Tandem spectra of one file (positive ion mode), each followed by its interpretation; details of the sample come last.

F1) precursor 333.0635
333.0649:100[C12H14N4NaO4S+ (precursor)] 130.0642:48[C9H8N+] 241.0763:19[C9H13N4O2S+ (loss of C3HNaO2)] 262.9329:14 177.1047:13 249.0564:13 304.9003:12 184.9760:12[C4HN4O3S+] 301.1272:12 169.0759:11 194.9357:11 131.0723:11[C9H9N+•] 121.0751:11[C7H9N2+] 142.0593:11[C3H9N3NaO2+] 108.0505:10 223.0804:10 278.9572:10 234.0355:10[C7H7N4NaO4+•] 244.0511:10[C10H11N3NaOS+ (loss of C2H3NO3)] 105.0319:9 182.1176:9 288.0285:9 265.1302:8 176.0169:8[C9H6NOS+] 208.0000:8 303.1199:8 208.9890:7 159.0860:7
Best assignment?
Tentatively Sulfadimethoxine, COc1cc(NS(=O)(=O)c2ccc(N)cc2)nc(OC)n1 (C12H14N4O4S, [M+Na]+). Likely class: Benzene and substituted derivatives. Another ion of the same compound would help confirm this. Retention 3.4 min.

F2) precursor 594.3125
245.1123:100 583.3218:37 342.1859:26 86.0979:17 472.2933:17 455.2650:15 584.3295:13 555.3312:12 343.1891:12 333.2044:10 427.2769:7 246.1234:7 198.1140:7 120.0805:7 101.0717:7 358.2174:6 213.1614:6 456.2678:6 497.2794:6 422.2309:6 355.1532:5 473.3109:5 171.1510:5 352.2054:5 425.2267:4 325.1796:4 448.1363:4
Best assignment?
Fragments with one fitting formula: 120.0805 C8H10N+, 101.0717 C4H9N2O+. Retention 3.4 min.

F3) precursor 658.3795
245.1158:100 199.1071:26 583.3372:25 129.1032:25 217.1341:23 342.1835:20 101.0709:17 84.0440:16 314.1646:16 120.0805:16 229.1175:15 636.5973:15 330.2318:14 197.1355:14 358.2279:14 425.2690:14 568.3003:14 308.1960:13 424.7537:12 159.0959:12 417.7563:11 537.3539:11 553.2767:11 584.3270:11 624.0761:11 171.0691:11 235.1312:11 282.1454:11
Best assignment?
Fragments with one fitting formula: 129.1032 C6H13N2O+, 120.0805 C8H10N+, 101.0709 C4H9N2O+, 84.0440 C4H6NO+. Retention 3.5 min.

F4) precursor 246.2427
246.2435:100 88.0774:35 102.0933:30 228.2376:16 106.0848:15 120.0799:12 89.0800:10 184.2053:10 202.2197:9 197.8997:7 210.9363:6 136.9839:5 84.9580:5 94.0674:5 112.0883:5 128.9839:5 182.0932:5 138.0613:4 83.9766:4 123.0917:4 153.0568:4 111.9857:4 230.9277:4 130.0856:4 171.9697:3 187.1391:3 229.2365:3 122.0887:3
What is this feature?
Ion formula probably C14H32NO2+. Retention 3.6 min.

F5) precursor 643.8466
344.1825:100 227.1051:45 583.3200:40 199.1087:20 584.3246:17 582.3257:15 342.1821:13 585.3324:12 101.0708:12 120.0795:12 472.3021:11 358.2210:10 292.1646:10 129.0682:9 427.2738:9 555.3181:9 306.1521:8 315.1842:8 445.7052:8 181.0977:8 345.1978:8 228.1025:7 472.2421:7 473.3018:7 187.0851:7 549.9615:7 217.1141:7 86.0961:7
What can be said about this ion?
Fragments with one fitting formula: 101.0708 C4H9N2O+, 86.0961 C5H12N+. Retention 3.6 min.

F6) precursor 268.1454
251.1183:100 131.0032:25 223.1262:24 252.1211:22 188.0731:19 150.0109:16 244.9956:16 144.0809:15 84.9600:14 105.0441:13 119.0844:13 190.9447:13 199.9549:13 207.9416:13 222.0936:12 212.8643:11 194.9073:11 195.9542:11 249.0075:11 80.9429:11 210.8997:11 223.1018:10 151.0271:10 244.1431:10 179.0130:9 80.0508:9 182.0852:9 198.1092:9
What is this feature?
Ion formula probably C16H18N3O+. A better scan would help confirm this. Some main peaks are unassigned, so the spectrum may be mixed. Retention 3.7 min.

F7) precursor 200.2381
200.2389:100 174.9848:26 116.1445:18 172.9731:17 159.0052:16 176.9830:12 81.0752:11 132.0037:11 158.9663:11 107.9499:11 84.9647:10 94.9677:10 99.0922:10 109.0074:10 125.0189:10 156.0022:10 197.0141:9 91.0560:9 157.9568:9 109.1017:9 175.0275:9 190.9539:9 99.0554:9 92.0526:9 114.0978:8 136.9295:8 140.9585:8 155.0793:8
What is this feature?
Unassigned. Retention 3.8 min.

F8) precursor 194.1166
135.0434:100[C8H7O2+ (loss of C3H9N)] 107.0496:62[C7H7O+ (loss of C4H9NO)] 194.1162:17[C11H16NO2+ (precursor)] 136.9288:16 101.9472:15 108.0562:12[C7H8O+•] 117.0050:11 169.1399:11 124.0848:9 118.9910:8 123.9835:8 136.0525:8 98.9776:7 85.9637:7 90.9453:6 148.1110:6 175.9119:6 83.9260:5
What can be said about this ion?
Composition C11H16NO2+; not identified further. A better scan would help confirm this. Retention 4.0 min.

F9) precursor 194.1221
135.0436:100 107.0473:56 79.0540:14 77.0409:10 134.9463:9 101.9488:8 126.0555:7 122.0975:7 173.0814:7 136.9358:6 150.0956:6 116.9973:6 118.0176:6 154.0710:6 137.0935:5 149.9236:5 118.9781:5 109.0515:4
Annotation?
No confident match or formula. Retention 4.0 min.

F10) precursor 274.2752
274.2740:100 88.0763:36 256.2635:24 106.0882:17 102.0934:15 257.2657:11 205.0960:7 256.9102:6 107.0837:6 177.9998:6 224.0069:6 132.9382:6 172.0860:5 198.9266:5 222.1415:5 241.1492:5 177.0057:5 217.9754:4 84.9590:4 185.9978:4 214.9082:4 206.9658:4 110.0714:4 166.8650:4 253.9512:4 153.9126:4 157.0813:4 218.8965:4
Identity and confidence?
Ion formula probably C16H36NO2+. Retention 4.3 min.

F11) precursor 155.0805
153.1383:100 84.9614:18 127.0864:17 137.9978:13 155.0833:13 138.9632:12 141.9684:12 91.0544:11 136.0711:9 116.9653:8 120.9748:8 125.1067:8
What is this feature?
Precursor loses CO to 127.0864. Retention 4.4 min.

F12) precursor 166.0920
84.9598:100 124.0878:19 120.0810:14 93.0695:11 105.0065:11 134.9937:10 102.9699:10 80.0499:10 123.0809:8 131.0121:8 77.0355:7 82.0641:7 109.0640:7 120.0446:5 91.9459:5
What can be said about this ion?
No annotation. Retention 4.4 min.

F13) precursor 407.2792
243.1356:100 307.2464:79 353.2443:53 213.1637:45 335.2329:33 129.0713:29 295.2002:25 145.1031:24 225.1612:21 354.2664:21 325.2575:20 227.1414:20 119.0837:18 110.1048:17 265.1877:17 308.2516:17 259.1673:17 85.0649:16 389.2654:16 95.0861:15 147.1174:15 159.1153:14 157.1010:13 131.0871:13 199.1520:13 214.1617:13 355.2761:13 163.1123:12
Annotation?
Composition C24H39O5+; not identified further. Some main peaks are unassigned, so the spectrum may be mixed. Retention 4.4 min.

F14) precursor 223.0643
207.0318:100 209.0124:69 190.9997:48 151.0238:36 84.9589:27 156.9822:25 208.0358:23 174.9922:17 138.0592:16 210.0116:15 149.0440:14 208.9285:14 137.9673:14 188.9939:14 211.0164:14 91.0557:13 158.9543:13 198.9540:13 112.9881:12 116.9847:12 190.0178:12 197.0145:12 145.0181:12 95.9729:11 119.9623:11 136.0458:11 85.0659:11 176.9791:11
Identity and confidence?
Ion formula probably C9H19S3+. A better scan would help confirm this. Some main peaks are unassigned, so the spectrum may be mixed. Retention 4.5 min.

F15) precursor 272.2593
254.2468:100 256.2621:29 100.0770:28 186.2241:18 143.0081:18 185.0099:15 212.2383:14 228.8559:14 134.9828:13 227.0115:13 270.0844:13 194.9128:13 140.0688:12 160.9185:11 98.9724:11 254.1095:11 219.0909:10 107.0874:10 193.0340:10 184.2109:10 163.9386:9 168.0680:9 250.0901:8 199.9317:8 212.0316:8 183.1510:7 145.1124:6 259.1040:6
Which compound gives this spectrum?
Composition C16H34NO2+; not identified further. Retention 4.5 min.

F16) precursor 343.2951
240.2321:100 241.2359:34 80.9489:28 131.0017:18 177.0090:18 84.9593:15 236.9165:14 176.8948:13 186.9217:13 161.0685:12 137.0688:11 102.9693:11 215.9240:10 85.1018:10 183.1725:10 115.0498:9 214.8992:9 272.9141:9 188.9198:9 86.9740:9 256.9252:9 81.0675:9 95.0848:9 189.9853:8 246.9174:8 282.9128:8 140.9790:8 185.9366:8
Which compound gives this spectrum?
Ion formula probably C19H39N2O3+. Some main peaks are unassigned, so the spectrum may be mixed. Retention 4.6 min.

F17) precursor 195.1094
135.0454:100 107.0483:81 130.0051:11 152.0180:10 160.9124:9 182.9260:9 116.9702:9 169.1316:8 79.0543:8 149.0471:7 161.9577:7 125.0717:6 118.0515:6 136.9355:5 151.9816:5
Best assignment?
Not annotated. Retention 4.7 min.

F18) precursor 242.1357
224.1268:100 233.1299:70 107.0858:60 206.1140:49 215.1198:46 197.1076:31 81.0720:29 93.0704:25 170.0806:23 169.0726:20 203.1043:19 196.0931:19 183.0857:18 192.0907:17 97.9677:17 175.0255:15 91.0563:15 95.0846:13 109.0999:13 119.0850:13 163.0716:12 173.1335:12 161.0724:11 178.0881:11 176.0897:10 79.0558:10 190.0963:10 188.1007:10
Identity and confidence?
Precursor loses 2 H2O to 206.1140, C2H6O to 196.0931. Retention 4.9 min.

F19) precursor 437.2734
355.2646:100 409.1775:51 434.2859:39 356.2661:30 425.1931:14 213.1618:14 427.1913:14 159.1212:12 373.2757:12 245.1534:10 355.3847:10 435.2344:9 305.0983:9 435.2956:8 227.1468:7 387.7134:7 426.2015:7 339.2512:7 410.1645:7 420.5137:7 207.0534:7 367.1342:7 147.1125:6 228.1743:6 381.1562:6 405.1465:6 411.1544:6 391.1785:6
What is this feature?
Ion formula probably C25H41O4S+. A better scan would help confirm this. Some main peaks are unassigned, so the spectrum may be mixed. Retention 4.9 min.

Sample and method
Acquired on: maXis
Extract: methanol
Run type: medium control
Time: 72 h anaerobic incubation
Method: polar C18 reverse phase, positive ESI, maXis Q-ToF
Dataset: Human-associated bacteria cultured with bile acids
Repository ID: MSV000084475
